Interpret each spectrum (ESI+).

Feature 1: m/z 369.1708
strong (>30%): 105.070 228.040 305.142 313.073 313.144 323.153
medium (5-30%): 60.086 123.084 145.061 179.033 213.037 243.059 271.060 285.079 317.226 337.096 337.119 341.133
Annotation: The ion is C22H25O5+. Another ion of the same compound would help confirm this. Much of the strong signal is not assigned to this ion. It comes off at 323 s.

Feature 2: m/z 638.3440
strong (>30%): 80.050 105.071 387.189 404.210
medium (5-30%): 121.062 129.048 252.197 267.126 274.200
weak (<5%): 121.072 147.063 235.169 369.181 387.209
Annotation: By mass alone: 105.071 C8H9+, 80.050 C5H6N+. No confident formula. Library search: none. It comes off at 326 s.

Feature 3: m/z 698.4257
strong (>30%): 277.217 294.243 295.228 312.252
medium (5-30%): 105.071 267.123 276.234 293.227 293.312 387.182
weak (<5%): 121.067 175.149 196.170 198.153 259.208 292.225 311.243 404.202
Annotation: By mass alone: 105.071 C8H9+. Ranked ion formulas (unconfirmed): C38H61NNaO9+ 0.08. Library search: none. It comes off at 328 s.

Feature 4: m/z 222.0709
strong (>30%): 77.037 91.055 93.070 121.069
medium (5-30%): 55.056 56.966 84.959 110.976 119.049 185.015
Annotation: By mass alone: 93.070 C7H9+, 91.055 C7H7+. No confident formula. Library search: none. It comes off at 329 s.

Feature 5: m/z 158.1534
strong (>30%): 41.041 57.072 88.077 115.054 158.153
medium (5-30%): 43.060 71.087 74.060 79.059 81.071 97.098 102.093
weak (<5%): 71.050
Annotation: By mass alone: 88.077 C4H10NO+, 74.060 C3H8NO+, 71.087 C5H11+. No confident formula. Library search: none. It comes off at 330 s.

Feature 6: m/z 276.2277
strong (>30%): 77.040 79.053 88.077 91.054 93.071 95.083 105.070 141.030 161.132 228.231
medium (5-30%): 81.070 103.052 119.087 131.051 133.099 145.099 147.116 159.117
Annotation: By mass alone: 88.077 C4H10NO+. No confident formula. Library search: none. It comes off at 332 s.

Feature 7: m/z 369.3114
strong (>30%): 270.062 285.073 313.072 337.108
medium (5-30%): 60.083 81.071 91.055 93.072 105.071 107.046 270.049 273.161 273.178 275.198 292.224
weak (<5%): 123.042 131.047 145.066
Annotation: By mass alone: 105.071 C8H9+, 91.055 C7H7+, 81.071 C6H9+. No confident formula. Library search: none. It comes off at 336 s.

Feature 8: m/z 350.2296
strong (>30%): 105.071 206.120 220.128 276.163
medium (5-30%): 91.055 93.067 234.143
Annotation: By mass alone: 105.071 C8H9+, 91.055 C7H7+. No confident formula. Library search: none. It comes off at 338 s.

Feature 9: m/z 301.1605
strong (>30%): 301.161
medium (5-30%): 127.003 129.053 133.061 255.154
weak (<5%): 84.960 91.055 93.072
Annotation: Precursor loses CH2O2 to 255.154. By mass alone: 91.055 C7H7+. No confident formula. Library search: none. It comes off at 339 s.

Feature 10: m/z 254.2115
strong (>30%): 67.055 [C5H7+ (loss of C10H21NO2)] 79.055 [C6H7+ (loss of C9H21NO2)] 81.070 [C6H9+ (loss of C9H19NO2)] 93.070 [C7H9+ (loss of C8H19NO2)] 95.086 [C7H11+ (loss of C8H17NO2)] 107.084 109.103
medium (5-30%): 55.058 69.072 77.040 [C6H5+ (loss of C9H23NO2)] 83.085 [C6H11+ (loss of C9H17NO2)] 91.053 105.069 119.084 121.099 135.117 [C10H15+ (loss of C5H13NO2)] 145.099 201.162
Annotation: Best ion formula, uncertain: C15H28NO2+. Another ion of the same compound would help confirm this. Estimated probability 0.78. It comes off at 343 s.

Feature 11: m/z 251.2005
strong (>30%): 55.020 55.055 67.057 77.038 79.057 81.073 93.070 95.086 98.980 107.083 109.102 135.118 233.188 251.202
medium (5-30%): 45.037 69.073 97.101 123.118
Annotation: Likely formula C16H26O2 ([M+H]+, ion C16H27O2+). Much of the strong signal is not assigned to this ion. It comes off at 344 s.

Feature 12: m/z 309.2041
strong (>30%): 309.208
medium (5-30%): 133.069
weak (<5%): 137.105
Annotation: Best ion formula, uncertain: C18H29O4+. A better scan would help confirm this. It comes off at 344 s.

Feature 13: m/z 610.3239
strong (>30%): 193.089 [C14H11N+•] 221.087 233.084 [C16H11NO+•] 266.997 [C7H7O11+] 274.272 307.099 [C19H15O4+] 317.143 [C11H25O10+] 325.106 [C19H17O5+] 339.121 355.066 [C15H15O10+] 357.135 409.168 [C17H29O11+] 441.196
medium (5-30%): 161.061 [C10H9O2+] 163.077 [C10H11O2+] 177.054 [C10H9O3+] 215.068 215.080 [C9H13NO5+•]
Annotation: Best ion formula, uncertain: C31H48NO11+. Estimated probability 0.56. It comes off at 345 s.

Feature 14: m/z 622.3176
strong (>30%): 383.146 485.213
medium (5-30%): 323.125 351.116 [C13H21NO10+•] 368.126
weak (<5%): 229.081 231.095 247.097 [C14H15O4+] 263.110 274.270 305.074 308.091 319.104 321.064 336.095 336.110 349.157 353.104
Annotation: Best ion formula, uncertain: C32H48NO11+. Estimated probability 0.57. It comes off at 347 s.

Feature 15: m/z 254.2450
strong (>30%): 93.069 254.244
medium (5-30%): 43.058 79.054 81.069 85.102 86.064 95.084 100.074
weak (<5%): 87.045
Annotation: No confident formula. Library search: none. It comes off at 350 s.

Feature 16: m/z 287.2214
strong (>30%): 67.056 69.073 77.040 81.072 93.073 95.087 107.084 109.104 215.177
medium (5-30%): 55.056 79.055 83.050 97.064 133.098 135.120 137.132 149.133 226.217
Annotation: Likely formula C16H30O4 ([M+H]+, ion C16H31O4+). Much of the strong signal is not assigned to this ion. It comes off at 350 s.

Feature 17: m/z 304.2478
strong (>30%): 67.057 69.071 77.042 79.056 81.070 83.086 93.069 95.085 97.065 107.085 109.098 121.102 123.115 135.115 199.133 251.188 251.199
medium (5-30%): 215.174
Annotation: By mass alone: 83.086 C6H11+, 81.070 C6H9+, 69.071 C5H9+. Ranked ion formulas (unconfirmed): C16H34NO4+ 0.28. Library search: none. It comes off at 351 s.

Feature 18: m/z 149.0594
strong (>30%): 65.040 93.034 [C6H5O+ (loss of C3H4O)] 121.028 [C7H5O2+ (loss of C2H4)]
medium (5-30%): 53.004 103.049 149.061 [C9H9O2+ (precursor)]
weak (<5%): 43.022 71.013 77.037 79.057 81.032 107.083
Annotation: The ion is C9H9O2+. A better scan would help confirm this. Estimated probability 0.95. It comes off at 353 s.
Possible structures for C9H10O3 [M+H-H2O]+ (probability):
  4-ethoxybenzoic acid, CCOc1ccc(C(=O)O)cc1, p=6%
  2-Ethoxybenzoic acid, CCOc1ccccc1C(=O)O, p=5%
  Ethyl salicylate, CCOC(=O)c1ccccc1O, p=3%
  something else, p=86%

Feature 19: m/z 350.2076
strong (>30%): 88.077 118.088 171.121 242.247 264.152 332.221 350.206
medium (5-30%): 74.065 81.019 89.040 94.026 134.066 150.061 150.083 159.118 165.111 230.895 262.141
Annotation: By mass alone: 159.118 C12H15+, 118.088 C5H12NO2+, 88.077 C4H10NO+. Ranked ion formulas (unconfirmed): C18H28N3O4+ 0.08. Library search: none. It comes off at 355 s.

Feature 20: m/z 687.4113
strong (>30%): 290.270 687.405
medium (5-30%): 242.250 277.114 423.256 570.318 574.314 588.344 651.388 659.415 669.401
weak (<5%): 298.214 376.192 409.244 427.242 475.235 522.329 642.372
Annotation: Precursor loses H2O to 669.401, CO to 659.415. Ranked ion formulas (unconfirmed): C40H55N4O6+ 0.18. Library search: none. It comes off at 358 s.

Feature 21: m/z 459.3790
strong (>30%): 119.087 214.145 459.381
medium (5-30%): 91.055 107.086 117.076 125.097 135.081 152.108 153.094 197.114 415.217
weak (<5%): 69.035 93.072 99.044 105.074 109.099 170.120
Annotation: By mass alone: 135.081 C9H11O+, 119.087 C9H11+, 107.086 C8H11+, 91.055 C7H7+, 69.035 C4H5O+. Ranked ion formulas (unconfirmed): C25H51N2O5+ 0.45. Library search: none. It comes off at 359 s.

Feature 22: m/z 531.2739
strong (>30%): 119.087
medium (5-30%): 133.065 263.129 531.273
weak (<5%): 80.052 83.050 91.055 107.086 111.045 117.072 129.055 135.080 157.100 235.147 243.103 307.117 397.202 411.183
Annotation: By mass alone: 119.087 C9H11+. Ranked ion formulas (unconfirmed): C33H39O6+ 0.24. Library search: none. It comes off at 360 s.

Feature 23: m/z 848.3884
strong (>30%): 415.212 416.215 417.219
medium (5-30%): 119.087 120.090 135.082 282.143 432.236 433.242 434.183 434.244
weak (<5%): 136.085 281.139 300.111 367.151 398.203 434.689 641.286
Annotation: By mass alone: 135.082 C9H11O+, 119.087 C9H11+. No confident formula. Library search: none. It comes off at 361 s.

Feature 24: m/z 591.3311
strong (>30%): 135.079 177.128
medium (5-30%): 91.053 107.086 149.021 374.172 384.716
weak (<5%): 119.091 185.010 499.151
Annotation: By mass alone: 107.086 C8H11+. Ranked ion formulas (unconfirmed): C34H48NaO7+ 0.18. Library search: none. It comes off at 361 s.

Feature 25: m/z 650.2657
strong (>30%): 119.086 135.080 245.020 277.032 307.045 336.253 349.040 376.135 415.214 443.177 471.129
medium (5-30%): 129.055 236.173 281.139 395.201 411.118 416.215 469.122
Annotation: By mass alone: 119.086 C9H11+. No confident formula. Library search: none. It comes off at 362 s.

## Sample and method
Source given for the study: unidentified soil organisms
Mass spectrometer: TripleTOF 5600
Material: soil
Method: positive mode, TripleTOF 5600
Study: Nitrogen deposition soil samples
Accession: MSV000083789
